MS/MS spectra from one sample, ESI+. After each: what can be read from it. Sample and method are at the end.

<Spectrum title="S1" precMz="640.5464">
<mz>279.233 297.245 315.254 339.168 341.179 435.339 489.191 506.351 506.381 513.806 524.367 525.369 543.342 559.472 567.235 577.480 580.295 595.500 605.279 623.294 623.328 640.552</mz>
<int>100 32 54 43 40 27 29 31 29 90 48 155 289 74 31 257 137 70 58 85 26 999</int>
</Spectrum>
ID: Ion formula probably C38H74NO6+. A better scan would help confirm this. Eluted at 149 s.

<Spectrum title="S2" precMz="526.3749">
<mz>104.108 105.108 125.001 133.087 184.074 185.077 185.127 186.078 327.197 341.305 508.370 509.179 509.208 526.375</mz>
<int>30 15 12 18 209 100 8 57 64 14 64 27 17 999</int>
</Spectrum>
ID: Ion formula probably C26H55NO7P+. What was isolated is the M+2 isotope of that ion. Eluted at 145 s.

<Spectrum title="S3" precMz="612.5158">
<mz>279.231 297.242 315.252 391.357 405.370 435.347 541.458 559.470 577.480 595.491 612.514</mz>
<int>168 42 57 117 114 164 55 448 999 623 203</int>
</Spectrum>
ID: Likely formula C36H66O6 ([M+NH4]+, ion C36H70NO6+). (p = 0.86). Eluted at 146 s.
Assigned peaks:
279.231 = C18H31O2+
297.242 = C18H33O3+
315.252 = C18H35O4+
391.357 = C26H47O2+
405.370 = C27H49O2+
559.470 = C36H63O4+ (2 H2O + NH3 lost)
577.480 = C36H65O5+ (H2O + NH3 lost)
595.491 = C36H67O6+ (NH3 lost)

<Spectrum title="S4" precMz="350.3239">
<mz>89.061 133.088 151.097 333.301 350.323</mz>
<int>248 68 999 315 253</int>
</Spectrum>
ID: [M+NH4]+ of C19H40O4; a weak lead is 2-[2-(2-tridecoxyethoxy)ethoxy]ethanol, CCCCCCCCCCCCCOCCOCCOCCO or something close to it. (p = 0.51). Eluted at 145 s.
Assigned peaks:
151.097 = C6H15O4+
333.301 = C19H41O4+ (NH3 lost)
350.323 = C19H44NO4+ precursor
Chance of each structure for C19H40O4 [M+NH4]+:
0.51 2-[2-(2-tridecoxyethoxy)ethoxy]ethanol, CCCCCCCCCCCCCOCCOCCOCCO
0.49 not listed

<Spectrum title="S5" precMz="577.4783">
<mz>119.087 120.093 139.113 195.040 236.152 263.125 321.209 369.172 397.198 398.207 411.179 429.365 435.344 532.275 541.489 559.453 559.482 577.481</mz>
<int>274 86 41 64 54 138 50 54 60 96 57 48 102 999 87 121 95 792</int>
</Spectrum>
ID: Ion formula probably C36H65O5+. A better scan would help confirm this. Eluted at 146 s.

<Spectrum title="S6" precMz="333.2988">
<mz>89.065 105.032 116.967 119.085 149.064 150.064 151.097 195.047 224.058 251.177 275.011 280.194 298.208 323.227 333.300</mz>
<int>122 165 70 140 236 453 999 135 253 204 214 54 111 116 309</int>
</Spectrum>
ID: The ion is C19H41O4+. A better scan would help confirm this. Eluted at 143 s.

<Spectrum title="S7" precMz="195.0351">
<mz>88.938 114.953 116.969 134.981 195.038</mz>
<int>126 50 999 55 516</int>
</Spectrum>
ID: Likely inorganic or metal-containing ion. (p = 0.80). Eluted at 148 s.

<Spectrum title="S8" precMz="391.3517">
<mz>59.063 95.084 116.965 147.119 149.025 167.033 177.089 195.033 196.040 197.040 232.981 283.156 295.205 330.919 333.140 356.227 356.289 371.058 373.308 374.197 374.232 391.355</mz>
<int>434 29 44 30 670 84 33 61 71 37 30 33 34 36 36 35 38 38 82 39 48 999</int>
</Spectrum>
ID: Ion formula probably C21H47N2O4+. Another ion of the same compound would help confirm this. Eluted at 143 s.

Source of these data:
Sample origin: Homo sapiens
This injection: clinical group: stopped therapy within 6 months due to arthralgia; treatment: aromatase inhibitor therapy; time: 3 months; material: serum; method: positive mode
Project: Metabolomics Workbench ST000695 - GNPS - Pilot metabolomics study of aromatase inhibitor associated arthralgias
